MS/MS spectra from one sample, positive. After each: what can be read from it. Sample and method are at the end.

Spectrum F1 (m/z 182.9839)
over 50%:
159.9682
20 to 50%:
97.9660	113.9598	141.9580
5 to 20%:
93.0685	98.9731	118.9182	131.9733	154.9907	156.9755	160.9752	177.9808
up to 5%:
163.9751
Likely inorganic or metal-containing ion. Confidence 0.80. RT = 90 s

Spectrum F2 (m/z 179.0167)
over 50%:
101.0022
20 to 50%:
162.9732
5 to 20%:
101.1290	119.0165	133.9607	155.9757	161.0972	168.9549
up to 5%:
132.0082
Tentative composition C4H12NaO2S2+. A better scan would help confirm this. Confidence 0.81. RT = 91 s.
Peak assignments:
  101.0022 = C2H6NaOS+

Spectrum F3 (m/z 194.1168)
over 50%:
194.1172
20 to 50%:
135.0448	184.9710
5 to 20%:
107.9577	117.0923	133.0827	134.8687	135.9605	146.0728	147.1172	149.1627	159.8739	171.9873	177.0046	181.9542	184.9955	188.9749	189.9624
Tentative composition C11H16NO2+. RT = 92 s

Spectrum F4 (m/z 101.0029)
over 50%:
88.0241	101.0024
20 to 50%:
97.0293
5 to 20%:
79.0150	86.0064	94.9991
Tentative composition C2H6NaOS+. Possibly formed in the source. RT = 92 s

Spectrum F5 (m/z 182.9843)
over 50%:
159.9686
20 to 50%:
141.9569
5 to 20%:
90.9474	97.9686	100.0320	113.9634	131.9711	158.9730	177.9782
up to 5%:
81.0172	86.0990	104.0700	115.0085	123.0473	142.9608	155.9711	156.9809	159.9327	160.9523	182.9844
Likely inorganic or metal-containing ion. Confidence 0.80. RT = 92 s

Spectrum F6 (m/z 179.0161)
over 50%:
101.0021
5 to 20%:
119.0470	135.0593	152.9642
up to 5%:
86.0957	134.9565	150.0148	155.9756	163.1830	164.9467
Tentative composition C4H12NaO2S2+. A better scan would help confirm this. Confidence 0.77. RT = 93 s.
Peak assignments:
  101.0021 = C2H6NaOS+

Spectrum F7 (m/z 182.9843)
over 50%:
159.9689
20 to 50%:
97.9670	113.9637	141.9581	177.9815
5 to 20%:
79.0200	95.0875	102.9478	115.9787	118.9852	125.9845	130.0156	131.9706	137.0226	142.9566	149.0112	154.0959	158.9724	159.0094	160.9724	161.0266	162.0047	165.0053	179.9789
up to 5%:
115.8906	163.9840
Likely inorganic or metal-containing ion. Confidence 0.80. RT = 93 s

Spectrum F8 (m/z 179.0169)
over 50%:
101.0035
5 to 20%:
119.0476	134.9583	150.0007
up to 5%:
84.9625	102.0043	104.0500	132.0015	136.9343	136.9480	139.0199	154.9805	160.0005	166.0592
Tentative composition C4H12NaO2S2+. A better scan would help confirm this. Confidence 0.80. RT = 94 s.
Peak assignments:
  101.0035 = C2H6NaOS+

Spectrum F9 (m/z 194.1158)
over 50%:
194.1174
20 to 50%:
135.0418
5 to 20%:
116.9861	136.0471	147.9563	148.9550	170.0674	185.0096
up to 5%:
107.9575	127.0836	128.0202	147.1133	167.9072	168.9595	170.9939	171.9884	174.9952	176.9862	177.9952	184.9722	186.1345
Ion formula C11H16NO2+; adduct and structure open. A better scan would help confirm this. RT = 94 s

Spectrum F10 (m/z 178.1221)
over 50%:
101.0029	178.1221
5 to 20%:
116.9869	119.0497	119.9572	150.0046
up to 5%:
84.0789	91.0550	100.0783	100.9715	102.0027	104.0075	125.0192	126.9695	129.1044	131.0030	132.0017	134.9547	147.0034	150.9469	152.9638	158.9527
Ion formula C11H16NO+; adduct and structure open. A better scan would help confirm this. RT = 96 s

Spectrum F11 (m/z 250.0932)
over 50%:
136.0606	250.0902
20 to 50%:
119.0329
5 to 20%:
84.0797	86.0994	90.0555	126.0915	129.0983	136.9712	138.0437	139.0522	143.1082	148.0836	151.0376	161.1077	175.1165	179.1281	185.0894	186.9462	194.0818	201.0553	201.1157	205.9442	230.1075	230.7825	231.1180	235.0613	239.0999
By mass alone: 90.0555 C3H8NO2+, 84.0797 C5H10N+. Formula: undetermined. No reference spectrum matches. RT = 97 s

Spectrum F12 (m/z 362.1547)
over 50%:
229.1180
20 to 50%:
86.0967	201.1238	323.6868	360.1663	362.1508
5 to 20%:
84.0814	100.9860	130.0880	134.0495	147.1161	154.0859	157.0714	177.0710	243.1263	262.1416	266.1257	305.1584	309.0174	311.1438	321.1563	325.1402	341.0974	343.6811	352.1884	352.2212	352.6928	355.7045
Tentative composition C14H24N3O8+. A better scan would help confirm this. RT = 98 s

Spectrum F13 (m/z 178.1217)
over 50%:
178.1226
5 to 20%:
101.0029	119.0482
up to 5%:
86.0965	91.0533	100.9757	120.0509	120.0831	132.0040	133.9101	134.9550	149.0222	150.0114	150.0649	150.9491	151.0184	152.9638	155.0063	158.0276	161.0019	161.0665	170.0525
Ion formula C11H16NO+; adduct and structure open. A better scan would help confirm this. RT = 99 s

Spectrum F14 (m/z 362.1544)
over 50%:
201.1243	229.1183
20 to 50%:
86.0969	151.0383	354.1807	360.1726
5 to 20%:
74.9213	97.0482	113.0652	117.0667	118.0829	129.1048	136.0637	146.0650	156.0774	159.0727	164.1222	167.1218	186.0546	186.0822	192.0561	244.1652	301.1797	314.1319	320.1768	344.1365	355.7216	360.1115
By mass alone: 86.0969 C5H12N+. Commonly read as 86.0969 (leucine or isoleucine immonium), though other structures fit. Formula: undetermined. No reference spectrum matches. RT = 99 s

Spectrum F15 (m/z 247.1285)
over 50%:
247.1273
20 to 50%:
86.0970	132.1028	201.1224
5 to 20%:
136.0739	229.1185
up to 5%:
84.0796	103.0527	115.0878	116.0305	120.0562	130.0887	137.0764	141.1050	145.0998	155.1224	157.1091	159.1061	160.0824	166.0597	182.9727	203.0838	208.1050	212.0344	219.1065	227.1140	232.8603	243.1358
Tentative composition C10H19N2O5+. Likely class: Carboxylic acids and derivatives. A better scan would help confirm this. Confidence 0.86. RT = 100 s.
Peak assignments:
  84.0796 = C5H10N+
  86.0970 = C5H12N+
  103.0527 = C8H7+
  132.1028 = C6H14NO2+
  201.1224 = C9H17N2O3+
  229.1185 = C10H17N2O4+
  247.1273 = precursor
Ranked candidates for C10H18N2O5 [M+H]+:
  Asp-Ile, CCC(C)C(NC(=O)C(N)CC(=O)O)C(=O)O 16%
  aspartylleucine, CC(C)CC(NC(=O)C(N)CC(=O)O)C(=O)O 5%
  beta-Aspartylleucine, CC(C)CC(NC(=O)CC(N)C(=O)O)C(=O)O 4%
  beta-Asp-Ile, CCC(C)C(NC(=O)CC(N)C(=O)O)C(=O)O 3%
  none of these 72%

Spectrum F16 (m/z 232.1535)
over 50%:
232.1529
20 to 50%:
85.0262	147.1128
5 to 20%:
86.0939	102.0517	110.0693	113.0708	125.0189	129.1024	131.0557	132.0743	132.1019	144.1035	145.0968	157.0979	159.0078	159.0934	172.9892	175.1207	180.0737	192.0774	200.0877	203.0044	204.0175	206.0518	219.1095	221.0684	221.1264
Tentative composition C11H22NO4+. A better scan would help confirm this. Much of the strong signal is not assigned to this ion. RT = 100 s

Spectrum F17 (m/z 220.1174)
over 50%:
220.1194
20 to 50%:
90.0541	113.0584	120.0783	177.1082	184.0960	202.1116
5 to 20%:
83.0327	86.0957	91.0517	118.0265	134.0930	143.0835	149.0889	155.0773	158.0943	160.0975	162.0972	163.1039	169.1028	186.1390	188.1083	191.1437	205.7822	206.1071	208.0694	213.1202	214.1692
Likely formula C9H17NO5 ([M+H]+, ion C9H18NO5+). RT = 101 s

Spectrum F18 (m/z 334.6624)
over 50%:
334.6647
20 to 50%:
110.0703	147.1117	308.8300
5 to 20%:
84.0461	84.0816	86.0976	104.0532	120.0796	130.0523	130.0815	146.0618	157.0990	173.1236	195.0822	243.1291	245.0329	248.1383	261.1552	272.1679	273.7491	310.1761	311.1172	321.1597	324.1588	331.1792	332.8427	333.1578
By mass alone: 84.0816 C5H10N+. Commonly read as 84.0816 (lysine or pipecolate immonium), though other structures fit. Formula: undetermined. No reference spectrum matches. RT = 102 s

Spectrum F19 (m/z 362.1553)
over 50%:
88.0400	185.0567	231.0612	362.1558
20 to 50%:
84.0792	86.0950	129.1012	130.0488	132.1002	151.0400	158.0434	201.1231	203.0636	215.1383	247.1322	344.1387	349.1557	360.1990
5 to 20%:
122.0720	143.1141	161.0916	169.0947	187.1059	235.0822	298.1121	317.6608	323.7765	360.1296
Tentative composition C14H24N3O8+. A better scan would help confirm this. Confidence 0.79. RT = 103 s.
Peak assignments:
  86.0950 = C5H12N+
  88.0400 = C3H6NO2+
  122.0720 = C6H8N3+
  129.1012 = C6H13N2O+
  130.0488 = C5H8NO3+
  151.0400 = C8H7O3+
  158.0434 = C6H8NO4+
  161.0916 = C6H13N2O3+
  185.0567 = C7H9N2O4+
  187.1059 = C8H15N2O3+
  201.1231 = C9H17N2O3+
  215.1383 = C10H19N2O3+
  231.0612 = C8H11N2O6+
  235.0822 = C9H15O7+
  362.1558 = precursor
Ranked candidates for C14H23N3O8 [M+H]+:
  Asp-Asp-Ile, CCC(C)C(NC(=O)C(CC(=O)O)NC(=O)C(N)CC(=O)O)C(=O)O 10%
  Asp-Asp-Leu, CC(C)CC(NC(=O)C(CC(=O)O)NC(=O)C(N)CC(=O)O)C(=O)O 10%
  CCC(C)C(NC(=O)C(CC(C(=O)O)C(=O)O)NC(=O)CN)C(=O)O (in silico) 3%
  none of these 77%

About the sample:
Organism: Mus musculus
MS platform: maXis
Study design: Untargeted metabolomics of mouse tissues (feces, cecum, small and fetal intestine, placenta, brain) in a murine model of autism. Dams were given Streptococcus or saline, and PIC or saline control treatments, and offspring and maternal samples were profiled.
Preparation in this study: Tissue and fecal extracts in solvent, with extraction solvent blanks, pooled QC and dilution series; LC-MS on a maXis QTOF.
Dataset: CalTech murine model autism study
